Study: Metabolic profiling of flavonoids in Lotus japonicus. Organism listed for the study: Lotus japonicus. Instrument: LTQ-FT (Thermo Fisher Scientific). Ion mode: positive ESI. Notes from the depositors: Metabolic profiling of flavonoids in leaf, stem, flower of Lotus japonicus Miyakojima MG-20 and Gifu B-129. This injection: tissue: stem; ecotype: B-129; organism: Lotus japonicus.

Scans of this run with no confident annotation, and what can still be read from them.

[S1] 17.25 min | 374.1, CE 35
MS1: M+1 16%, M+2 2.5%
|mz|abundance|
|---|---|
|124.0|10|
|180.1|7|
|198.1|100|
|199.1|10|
Best ion formula, uncertain: C15H20NO10+. The call may need more than this one scan.

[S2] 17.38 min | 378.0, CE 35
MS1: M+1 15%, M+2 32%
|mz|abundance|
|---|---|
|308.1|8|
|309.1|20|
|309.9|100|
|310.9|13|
Best ion formula, uncertain: C15H17Cl3N3O2+. What was isolated is the M+2 isotope of that ion.

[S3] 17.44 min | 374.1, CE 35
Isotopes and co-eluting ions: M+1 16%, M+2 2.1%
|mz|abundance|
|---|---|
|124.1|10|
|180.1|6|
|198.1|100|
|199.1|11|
Best ion formula, uncertain: C15H20NO10+. The call may need more than this one scan.

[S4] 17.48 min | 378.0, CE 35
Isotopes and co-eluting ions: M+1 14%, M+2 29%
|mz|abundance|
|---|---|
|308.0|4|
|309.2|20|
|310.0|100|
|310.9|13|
[M+H]+ of C15H16Cl3N3O2, probably Prochloraz, CCCN(CCOc1c(Cl)cc(Cl)cc1Cl)C(=O)n1ccnc1. What was isolated is the M+2 isotope of that ion.

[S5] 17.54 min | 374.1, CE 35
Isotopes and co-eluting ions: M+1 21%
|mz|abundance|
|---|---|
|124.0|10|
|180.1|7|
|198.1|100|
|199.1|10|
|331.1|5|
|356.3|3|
Best ion formula, uncertain: C15H20NO10+. The call may need more than this one scan.

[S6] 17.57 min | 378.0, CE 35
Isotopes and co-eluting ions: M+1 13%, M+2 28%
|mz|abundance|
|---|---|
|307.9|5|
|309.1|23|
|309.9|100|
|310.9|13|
Best ion formula, uncertain: C15H17Cl3N3O2+. What was isolated is the M+2 isotope of that ion.

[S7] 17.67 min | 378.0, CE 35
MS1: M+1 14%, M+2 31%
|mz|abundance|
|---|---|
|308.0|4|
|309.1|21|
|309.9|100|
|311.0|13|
Best ion formula, uncertain: C15H17Cl3N3O2+. What was isolated is the M+2 isotope of that ion.

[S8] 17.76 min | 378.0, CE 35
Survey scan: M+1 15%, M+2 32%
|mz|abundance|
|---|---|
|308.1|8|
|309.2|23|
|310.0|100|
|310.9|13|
Best ion formula, uncertain: C15H17Cl3N3O2+. What was isolated is the M+2 isotope of that ion.

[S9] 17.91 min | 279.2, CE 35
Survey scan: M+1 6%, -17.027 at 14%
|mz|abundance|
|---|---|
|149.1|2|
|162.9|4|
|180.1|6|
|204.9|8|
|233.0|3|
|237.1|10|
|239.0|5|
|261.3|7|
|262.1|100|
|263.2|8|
Best ion formula, uncertain: C11H23N2O6+. The call may need more than this one scan.

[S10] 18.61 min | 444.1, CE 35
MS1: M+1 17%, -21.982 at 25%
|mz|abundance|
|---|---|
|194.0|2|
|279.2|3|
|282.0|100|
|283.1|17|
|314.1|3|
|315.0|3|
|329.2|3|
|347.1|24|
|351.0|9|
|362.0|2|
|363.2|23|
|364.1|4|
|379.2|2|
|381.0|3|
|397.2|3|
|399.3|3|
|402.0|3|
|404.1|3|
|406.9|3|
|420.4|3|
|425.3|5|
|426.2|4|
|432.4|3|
Best ion formula, uncertain: C19H26NO11+. The call may need more than this one scan.

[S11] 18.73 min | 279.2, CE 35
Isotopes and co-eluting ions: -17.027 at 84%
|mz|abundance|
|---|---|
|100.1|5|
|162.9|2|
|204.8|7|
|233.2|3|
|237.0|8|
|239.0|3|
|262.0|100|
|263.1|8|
Best ion formula, uncertain: C11H23N2O6+. The call may need more than this one scan.

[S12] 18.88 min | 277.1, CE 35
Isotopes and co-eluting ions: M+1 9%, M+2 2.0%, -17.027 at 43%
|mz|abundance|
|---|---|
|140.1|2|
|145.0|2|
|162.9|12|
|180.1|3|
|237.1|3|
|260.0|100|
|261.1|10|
The ion is C11H21N2O6+. This scan alone may not settle the call.

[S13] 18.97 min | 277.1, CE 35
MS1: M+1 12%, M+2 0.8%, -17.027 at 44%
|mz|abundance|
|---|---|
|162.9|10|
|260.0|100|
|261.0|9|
The ion is C11H21N2O6+. This scan alone may not settle the call.

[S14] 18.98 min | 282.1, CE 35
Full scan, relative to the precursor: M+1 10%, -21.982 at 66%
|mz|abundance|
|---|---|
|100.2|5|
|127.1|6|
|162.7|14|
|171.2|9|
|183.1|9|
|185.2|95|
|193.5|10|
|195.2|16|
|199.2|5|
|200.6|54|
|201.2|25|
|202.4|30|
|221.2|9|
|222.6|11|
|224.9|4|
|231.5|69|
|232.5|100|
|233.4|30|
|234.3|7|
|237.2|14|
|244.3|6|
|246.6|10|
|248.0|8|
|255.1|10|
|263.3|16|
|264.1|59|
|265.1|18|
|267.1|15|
The ion is C11H17NNaO6+. This ion alone may not settle the call.

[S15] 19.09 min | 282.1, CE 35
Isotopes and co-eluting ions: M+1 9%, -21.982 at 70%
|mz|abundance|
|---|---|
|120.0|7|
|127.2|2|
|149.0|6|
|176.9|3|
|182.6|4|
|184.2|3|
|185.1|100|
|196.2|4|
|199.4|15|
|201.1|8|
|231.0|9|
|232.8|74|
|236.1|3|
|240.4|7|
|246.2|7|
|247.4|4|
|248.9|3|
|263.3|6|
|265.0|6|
The ion is C11H17NNaO6+. This ion alone may not settle the call.

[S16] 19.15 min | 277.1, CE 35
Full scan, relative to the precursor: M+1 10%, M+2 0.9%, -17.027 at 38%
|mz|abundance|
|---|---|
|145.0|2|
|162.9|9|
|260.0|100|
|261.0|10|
The ion is C11H21N2O6+. This scan alone may not settle the call.

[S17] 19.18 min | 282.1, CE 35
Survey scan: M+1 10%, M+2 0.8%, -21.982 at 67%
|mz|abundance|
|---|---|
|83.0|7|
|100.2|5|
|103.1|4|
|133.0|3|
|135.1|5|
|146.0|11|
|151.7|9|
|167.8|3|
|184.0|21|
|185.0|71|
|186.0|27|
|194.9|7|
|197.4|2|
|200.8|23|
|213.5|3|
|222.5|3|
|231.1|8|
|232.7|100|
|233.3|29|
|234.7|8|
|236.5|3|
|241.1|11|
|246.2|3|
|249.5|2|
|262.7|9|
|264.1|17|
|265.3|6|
The ion is C11H17NNaO6+. This ion alone may not settle the call.

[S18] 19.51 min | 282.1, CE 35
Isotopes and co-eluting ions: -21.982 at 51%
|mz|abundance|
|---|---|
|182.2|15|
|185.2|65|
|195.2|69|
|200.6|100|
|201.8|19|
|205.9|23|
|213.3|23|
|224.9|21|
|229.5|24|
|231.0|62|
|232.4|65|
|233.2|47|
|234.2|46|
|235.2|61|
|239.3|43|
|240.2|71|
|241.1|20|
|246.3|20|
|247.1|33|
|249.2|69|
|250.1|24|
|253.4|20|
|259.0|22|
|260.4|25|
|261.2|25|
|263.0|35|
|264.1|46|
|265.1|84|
Best ion formula, uncertain: C11H17NNaO6+. This ion alone may not settle the call.

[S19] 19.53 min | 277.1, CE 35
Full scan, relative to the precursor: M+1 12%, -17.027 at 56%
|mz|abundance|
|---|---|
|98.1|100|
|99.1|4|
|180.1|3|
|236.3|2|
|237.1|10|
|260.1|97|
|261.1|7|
The ion is C11H21N2O6+. This scan alone may not settle the call.
